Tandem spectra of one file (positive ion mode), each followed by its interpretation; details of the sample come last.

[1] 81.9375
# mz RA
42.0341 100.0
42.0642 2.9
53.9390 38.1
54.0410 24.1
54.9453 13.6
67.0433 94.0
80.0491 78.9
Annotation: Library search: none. No confident formula.

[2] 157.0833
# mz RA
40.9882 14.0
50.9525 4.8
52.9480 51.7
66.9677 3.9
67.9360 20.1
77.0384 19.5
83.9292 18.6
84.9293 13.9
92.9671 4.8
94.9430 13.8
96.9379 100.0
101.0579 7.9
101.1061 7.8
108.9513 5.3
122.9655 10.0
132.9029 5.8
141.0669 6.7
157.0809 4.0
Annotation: Likely inorganic or metal-containing ion. (p = 0.80).

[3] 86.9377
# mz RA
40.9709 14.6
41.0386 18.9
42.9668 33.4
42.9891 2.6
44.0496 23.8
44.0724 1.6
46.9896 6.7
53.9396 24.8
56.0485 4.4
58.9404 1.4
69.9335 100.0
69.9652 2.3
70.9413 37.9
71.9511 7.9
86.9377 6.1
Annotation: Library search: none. No confident formula.

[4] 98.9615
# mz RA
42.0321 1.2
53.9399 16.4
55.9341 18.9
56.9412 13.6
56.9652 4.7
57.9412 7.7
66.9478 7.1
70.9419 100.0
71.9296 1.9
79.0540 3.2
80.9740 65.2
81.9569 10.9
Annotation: Likely inorganic or metal-containing ion. (p = 0.80).

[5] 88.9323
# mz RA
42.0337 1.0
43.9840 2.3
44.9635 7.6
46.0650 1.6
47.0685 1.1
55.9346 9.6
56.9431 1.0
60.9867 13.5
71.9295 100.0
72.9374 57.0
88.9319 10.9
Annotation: Likely inorganic or metal-containing ion. (p = 0.80).

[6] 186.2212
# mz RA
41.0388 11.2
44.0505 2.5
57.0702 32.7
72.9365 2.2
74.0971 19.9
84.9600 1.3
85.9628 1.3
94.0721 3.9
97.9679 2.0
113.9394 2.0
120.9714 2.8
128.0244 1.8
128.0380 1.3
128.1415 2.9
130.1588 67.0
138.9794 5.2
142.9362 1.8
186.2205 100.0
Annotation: Ion formula probably C12H28N+. The call may need more than this one scan. (p = 0.84).
Annotated peaks: 41.0388 = C3H5+ | 57.0702 = C4H9+ | 74.0971 = C4H12N+ | 130.1588 = C8H20N+ loss of C4H8 | 186.2205 = C12H28N+ (precursor)

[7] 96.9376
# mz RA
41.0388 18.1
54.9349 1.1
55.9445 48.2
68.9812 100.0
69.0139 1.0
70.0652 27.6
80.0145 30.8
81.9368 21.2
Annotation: Likely inorganic or metal-containing ion. (p = 0.80).

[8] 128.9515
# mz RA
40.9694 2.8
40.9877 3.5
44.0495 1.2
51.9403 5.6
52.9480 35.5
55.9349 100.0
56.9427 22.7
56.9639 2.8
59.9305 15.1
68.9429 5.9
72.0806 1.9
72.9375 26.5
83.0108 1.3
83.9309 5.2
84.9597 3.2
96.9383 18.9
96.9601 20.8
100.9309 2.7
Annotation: Likely inorganic or metal-containing ion. (p = 0.80).

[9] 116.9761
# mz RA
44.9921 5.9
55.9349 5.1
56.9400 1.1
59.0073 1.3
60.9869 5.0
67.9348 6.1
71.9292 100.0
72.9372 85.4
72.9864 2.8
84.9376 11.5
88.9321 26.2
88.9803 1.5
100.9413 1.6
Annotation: Likely inorganic or metal-containing ion. (p = 0.80).

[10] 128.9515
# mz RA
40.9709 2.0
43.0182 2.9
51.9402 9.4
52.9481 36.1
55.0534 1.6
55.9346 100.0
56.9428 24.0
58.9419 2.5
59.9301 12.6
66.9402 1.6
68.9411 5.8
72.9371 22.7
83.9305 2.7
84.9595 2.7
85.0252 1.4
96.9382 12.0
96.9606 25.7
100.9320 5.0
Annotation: Likely inorganic or metal-containing ion. (p = 0.80).

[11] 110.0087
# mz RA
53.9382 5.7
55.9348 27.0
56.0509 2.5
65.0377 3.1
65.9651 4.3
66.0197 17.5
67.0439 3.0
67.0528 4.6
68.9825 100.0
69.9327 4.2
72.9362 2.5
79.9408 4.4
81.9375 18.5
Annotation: Likely inorganic or metal-containing ion. (p = 0.80).

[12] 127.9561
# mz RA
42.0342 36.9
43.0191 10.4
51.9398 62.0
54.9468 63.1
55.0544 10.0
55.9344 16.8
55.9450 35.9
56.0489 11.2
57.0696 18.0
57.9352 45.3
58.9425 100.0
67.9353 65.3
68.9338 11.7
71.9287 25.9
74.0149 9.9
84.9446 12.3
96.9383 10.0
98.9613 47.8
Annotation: Likely inorganic or metal-containing ion. (p = 0.80).

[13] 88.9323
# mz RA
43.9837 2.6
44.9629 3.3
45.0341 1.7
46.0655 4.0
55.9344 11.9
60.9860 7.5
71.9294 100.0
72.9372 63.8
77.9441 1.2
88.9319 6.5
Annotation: Likely inorganic or metal-containing ion. (p = 0.80).

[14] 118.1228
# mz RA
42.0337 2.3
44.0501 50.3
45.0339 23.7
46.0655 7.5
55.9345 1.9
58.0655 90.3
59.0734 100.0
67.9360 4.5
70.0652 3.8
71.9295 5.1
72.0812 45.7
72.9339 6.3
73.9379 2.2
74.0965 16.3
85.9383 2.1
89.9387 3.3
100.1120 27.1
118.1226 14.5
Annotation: [M+H]+ of C6H15NO, probably N,N-Diethylethanolamine, CCN(CC)CCO. (p = 0.80).
Annotated peaks: 44.0501 = C2H6N+ loss of C4H10O | 45.0339 = C2H5O+ loss of C4H11N | 46.0655 = C2H8N+ loss of C4H8O | 58.0655 = C3H8N+ loss of C3H8O | 72.0812 = C4H10N+ loss of C2H6O | 74.0965 = C4H12N+ loss of C2H4O | 100.1120 = C6H14N+ loss of H2O | 118.1226 = C6H16NO+ (precursor)
Structure candidates for C6H15NO [M+H]+, most likely first: N,N-Diethylethanolamine, CCN(CC)CCO (80%) | not listed (20%)

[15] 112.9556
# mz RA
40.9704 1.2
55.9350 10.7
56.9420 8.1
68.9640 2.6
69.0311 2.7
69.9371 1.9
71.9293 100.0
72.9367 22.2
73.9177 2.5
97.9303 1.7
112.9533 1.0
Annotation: Likely inorganic or metal-containing ion. (p = 0.80).

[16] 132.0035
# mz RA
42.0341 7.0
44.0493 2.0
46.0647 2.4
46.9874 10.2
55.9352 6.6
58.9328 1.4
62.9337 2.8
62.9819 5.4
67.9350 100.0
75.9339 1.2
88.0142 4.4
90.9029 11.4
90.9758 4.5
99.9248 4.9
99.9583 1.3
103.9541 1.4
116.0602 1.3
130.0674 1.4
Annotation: Likely inorganic or metal-containing ion. (p = 0.80).

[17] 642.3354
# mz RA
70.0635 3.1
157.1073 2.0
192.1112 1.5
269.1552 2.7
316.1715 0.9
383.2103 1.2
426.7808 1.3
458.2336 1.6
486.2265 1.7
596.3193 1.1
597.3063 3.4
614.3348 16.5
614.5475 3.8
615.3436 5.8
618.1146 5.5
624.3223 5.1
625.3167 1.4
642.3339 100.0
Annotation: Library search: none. No confident formula. Mass differences fit H2O to 624.3223. Small ions: 157.1073 C6H13N4O+.

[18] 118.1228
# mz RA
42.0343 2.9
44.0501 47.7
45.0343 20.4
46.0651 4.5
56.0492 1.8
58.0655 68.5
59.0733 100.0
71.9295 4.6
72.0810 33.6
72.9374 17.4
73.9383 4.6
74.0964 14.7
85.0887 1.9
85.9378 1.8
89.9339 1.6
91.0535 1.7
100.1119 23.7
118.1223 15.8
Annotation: [M+H]+ of C6H15NO, probably N,N-Diethylethanolamine, CCN(CC)CCO. (p = 0.80).
Annotated peaks: 44.0501 = C2H6N+ loss of C4H10O | 45.0343 = C2H5O+ loss of C4H11N | 46.0651 = C2H8N+ loss of C4H8O | 58.0655 = C3H8N+ loss of C3H8O | 72.0810 = C4H10N+ loss of C2H6O | 74.0964 = C4H12N+ loss of C2H4O | 100.1119 = C6H14N+ loss of H2O | 118.1223 = C6H16NO+ (precursor)
Structure candidates for C6H15NO [M+H]+, most likely first: N,N-Diethylethanolamine, CCN(CC)CCO (80%) | not listed (20%)

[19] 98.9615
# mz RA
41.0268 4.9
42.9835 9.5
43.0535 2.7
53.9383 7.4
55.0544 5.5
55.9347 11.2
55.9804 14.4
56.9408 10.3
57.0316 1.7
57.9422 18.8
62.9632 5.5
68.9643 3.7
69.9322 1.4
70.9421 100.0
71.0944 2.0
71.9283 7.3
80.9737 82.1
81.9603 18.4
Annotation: Likely inorganic or metal-containing ion. (p = 0.80).

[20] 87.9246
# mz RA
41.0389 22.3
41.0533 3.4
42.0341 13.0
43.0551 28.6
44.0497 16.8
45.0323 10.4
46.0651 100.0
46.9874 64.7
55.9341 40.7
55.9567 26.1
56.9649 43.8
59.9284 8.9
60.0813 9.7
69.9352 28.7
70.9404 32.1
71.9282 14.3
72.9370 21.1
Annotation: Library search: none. No confident formula.

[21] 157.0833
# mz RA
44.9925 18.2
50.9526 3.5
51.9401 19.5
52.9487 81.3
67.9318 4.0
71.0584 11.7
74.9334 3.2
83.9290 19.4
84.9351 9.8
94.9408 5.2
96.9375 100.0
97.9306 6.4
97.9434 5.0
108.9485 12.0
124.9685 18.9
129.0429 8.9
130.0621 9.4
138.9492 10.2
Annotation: Likely inorganic or metal-containing ion. (p = 0.80).

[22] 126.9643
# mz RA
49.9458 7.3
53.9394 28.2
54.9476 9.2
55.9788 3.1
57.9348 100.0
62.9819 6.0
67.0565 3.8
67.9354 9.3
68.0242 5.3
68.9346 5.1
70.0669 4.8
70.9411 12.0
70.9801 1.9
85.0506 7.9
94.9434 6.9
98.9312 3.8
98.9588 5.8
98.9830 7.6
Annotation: Likely inorganic or metal-containing ion. (p = 0.80).

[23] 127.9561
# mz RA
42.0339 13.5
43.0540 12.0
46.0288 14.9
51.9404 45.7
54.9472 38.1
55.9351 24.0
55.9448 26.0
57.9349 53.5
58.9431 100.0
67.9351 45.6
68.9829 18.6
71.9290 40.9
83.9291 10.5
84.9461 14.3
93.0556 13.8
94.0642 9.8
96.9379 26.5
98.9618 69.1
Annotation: Likely inorganic or metal-containing ion. (p = 0.80).

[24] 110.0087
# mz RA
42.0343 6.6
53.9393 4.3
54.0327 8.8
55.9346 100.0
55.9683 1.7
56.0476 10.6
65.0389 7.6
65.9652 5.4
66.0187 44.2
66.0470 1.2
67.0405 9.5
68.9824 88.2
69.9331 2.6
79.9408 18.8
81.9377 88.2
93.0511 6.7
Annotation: Likely inorganic or metal-containing ion. (p = 0.80).

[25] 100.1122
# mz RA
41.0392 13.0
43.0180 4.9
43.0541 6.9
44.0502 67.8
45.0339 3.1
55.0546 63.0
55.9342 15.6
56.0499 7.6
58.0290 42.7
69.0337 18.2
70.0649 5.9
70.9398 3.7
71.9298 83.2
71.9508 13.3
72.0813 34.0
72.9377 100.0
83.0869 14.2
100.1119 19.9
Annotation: C6H14N+; most likely C6H13N as [M+H]+. No structure assigned.

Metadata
Organism: Homo sapiens
MS platform: 6545 Q-TOF LC/MS
Data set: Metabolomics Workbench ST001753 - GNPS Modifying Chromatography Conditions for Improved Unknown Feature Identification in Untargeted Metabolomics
